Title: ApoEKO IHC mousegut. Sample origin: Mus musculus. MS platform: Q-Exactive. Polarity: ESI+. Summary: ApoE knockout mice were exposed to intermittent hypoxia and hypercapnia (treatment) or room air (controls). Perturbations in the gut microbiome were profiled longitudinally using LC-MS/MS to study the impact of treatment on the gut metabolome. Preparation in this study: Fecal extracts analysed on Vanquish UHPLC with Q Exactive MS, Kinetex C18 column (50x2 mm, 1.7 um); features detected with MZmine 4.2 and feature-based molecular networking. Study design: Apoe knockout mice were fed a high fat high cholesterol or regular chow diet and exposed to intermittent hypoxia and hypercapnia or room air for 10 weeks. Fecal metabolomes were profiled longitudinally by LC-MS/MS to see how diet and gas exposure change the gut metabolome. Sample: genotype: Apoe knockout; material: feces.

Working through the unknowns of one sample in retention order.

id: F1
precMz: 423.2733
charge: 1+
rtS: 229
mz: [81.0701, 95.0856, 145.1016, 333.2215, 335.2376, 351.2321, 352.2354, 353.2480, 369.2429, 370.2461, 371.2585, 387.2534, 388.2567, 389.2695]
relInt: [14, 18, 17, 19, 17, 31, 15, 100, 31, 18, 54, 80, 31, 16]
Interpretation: Tentative composition C24H39O6+.

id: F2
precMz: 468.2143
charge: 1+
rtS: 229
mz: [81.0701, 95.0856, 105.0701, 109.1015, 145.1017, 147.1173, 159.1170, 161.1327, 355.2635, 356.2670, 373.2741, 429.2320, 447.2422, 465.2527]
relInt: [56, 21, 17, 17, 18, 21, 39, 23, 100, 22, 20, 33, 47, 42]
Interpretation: C25H30N3O6+; most likely C25H29N3O6 as [M+H]+. No structure assigned. This scan alone may not settle the call.
Annotated peaks: 161.1327: C12H17+; 159.1170: C12H15+; 147.1173: C11H15+; 145.1017: C11H13+; 109.1015: C8H13+; 105.0701: C8H9+; 95.0856: C7H11+; 81.0701: C6H9+

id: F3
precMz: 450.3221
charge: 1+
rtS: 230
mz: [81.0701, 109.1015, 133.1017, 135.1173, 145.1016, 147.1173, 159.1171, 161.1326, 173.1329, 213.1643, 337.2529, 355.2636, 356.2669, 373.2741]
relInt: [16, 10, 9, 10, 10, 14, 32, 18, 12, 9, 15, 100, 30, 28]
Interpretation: C26H44NO5+; most likely C26H40O5 as [M+NH4]+. No structure assigned.
Chance of each structure for C26H40O5 [M+NH4]+: CC(=O)OC1CCC2(C)C(CC(=O)C3C2CCC2(C)C(C(C)CCC(=O)O)CCC32)C1: 10%; CC(=O)OC1CCC2(C)C(C1)C(=O)CC1C2CCC2(C)C(C(C)CCC(=O)O)CCC12 (in silico): 4%; none of these: 86%
Annotated peaks: 373.2741: C24H37O3+; 355.2636: C24H35O2+; 337.2529: C24H33O+; 213.1643: C16H21+; 173.1329: C13H17+; 161.1326: C12H17+; 159.1171: C12H15+; 147.1173: C11H15+; 145.1016: C11H13+; 135.1173: C10H15+; 133.1017: C10H13+; 109.1015: C8H13+; 81.0701: C6H9+

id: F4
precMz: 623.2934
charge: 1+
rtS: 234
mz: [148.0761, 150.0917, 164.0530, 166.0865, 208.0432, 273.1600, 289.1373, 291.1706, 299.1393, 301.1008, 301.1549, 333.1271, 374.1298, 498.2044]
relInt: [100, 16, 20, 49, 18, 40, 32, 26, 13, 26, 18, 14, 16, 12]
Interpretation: Low-mass fragments fit 150.0917 C9H12NO+.

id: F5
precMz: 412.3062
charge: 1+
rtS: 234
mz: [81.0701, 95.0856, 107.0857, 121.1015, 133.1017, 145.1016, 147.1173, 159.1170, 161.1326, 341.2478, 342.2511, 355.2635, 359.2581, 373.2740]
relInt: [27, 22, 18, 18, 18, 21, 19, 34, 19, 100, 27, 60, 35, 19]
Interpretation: Tentatively Norcholic acid, CC(CC(=O)O)C1CCC2C3C(O)CC4CC(O)CCC4(C)C3CC(O)C12C or a related isomer (C23H38O5, [M+NH4]+).
Chance of each structure for C23H38O5 [M+NH4]+: Noravicholic acid, CC(CC(=O)O)C1C(O)CC2C3C(O)CC4CC(O)CCC4(C)C3CCC21C: 16%; Norcholic acid, CC(CC(=O)O)C1CCC2C3C(O)CC4CC(O)CCC4(C)C3CC(O)C12C: 7%; CC(CCC(=O)O)C1CCC2C1C(O)CC1C2C(O)CC2CC(O)CCC21C: 5%; CC12CCC(O)CC1CC(O)C1C2CC(O)C2(C)C(CCCC(=O)O)CCC12: 3%; none of these: 69%
Annotated peaks: 359.2581: C23H35O3+; 341.2478: C23H33O2+; 161.1326: C12H17+; 159.1170: C12H15+; 147.1173: C11H15+; 145.1016: C11H13+; 133.1017: C10H13+; 121.1015: C9H13+; 107.0857: C8H11+; 95.0856: C7H11+; 81.0701: C6H9+

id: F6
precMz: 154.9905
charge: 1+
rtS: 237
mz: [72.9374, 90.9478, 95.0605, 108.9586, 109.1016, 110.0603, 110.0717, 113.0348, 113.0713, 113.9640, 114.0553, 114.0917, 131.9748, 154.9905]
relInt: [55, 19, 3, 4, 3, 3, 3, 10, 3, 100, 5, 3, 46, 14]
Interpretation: Reads as inorganic or metal-containing ion.

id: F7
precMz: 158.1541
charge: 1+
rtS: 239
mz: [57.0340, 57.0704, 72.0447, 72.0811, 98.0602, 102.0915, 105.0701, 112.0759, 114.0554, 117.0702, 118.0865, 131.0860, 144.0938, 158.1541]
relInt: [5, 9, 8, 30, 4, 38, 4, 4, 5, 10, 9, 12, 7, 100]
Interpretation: C9H20NO+; most likely C9H19NO as [M+H]+. No structure assigned.
Annotated peaks: 158.1541: C9H20NO+ (precursor); 102.0915: C5H12NO+; 72.0811: C4H10N+; 72.0447: C3H6NO+; 57.0704: C4H9+; 57.0340: C3H5O+

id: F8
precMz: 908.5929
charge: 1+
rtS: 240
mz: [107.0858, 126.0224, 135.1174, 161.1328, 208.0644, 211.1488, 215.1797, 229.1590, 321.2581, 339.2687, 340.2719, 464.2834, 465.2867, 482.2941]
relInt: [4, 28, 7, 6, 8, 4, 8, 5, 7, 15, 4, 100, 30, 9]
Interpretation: Low-mass fragments fit 161.1328 C12H17+, 135.1174 C10H15+.

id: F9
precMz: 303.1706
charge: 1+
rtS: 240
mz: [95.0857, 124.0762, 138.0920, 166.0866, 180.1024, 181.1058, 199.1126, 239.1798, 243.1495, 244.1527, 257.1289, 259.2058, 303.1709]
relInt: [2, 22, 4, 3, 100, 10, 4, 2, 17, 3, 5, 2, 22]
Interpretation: C17H23N2O3+; most likely C17H22N2O3 as [M+H]+. No structure assigned.
Chance of each structure for C17H22N2O3 [M+H]+: CCC1=C(C)C(=O)NC1=Cc1[nH]c(C)c(CCC(=O)O)c1C: 17%; CCC1=C(C)C(=O)NC1=Cc1[nH]c(C)c(CC(=O)OC)c1C: 4%; C=CC1=C(C)C(Cc2[nH]cc(CCC(=O)OC)c2C)NC1=O: 4%; none of these: 75%
Annotated peaks: 303.1709: C17H23N2O3+ (precursor); 257.1289: C15H17N2O2+; 243.1495: C15H19N2O+; 199.1126: C14H15O+; 180.1024: C10H14NO2+; 124.0762: C7H10NO+

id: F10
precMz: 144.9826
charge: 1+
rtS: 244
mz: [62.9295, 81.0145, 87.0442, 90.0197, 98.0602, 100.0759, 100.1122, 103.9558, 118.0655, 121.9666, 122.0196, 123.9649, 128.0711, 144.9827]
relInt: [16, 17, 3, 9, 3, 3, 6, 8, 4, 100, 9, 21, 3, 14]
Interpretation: Reads as inorganic or metal-containing ion. This scan alone may not settle the call.

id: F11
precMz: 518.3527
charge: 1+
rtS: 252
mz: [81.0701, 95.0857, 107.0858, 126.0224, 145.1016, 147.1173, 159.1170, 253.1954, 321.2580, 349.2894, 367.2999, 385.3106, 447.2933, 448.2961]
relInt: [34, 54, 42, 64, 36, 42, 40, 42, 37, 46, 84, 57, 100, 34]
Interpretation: Low-mass fragments fit 159.1170 C12H15+, 147.1173 C11H15+, 145.1016 C11H13+, 107.0858 C8H11+, 95.0857 C7H11+, 81.0701 C6H9+. Candidate ion formulas, none certain: C27H52NO6S+, score 0.13.

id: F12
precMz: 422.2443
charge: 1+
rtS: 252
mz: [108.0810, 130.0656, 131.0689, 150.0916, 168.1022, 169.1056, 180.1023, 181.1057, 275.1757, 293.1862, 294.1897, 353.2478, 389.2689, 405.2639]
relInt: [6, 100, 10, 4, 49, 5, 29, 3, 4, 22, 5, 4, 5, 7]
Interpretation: C25H32N3O3+; most likely C25H31N3O3 as [M+H]+. No structure assigned.
Annotated peaks: 293.1862: C16H25N2O3+; 180.1023: C10H14NO2+; 168.1022: C9H14NO2+; 150.0916: C9H12NO+; 130.0656: C9H8N+; 108.0810: C7H10N+

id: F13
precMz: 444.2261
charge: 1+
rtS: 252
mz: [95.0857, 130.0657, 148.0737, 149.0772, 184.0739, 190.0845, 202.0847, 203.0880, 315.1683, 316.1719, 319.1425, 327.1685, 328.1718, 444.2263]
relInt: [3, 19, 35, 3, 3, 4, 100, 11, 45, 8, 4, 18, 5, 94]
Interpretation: Tentative composition C25H31N3NaO3+.
Annotated peaks: 444.2263: C25H31N3NaO3+ (precursor); 327.1685: C17H24N2NaO3+; 319.1425: C18H20N2NaO2+; 315.1683: C16H24N2NaO3+; 202.0847: C10H13NNaO2+; 148.0737: C7H11NNaO+; 130.0657: C9H8N+

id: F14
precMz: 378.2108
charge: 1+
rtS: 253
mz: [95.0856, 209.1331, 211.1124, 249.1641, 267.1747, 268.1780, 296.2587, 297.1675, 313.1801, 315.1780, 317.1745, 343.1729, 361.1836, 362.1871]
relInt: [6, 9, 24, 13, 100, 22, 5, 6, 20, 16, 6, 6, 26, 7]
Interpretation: C21H32NO3S+; most likely C21H28O3S as [M+NH4]+. No structure assigned.
Annotated peaks: 361.1836: C21H29O3S+; 343.1729: C21H27O2S+; 315.1780: C20H27OS+; 313.1801: C20H25O3+; 297.1675: C20H25S+; 267.1747: C19H23O+; 249.1641: C19H21+; 211.1124: C15H15O+; 209.1331: C16H17+; 95.0856: C7H11+

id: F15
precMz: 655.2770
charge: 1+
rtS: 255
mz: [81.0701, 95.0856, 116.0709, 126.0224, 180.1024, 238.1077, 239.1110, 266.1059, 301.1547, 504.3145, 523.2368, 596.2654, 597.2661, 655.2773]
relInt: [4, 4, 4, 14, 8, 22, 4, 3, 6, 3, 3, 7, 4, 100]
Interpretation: Losses from the precursor: C5H8O4 to 523.2368. Low-mass fragments fit 116.0709 C5H10NO2+, 95.0856 C7H11+, 81.0701 C6H9+.
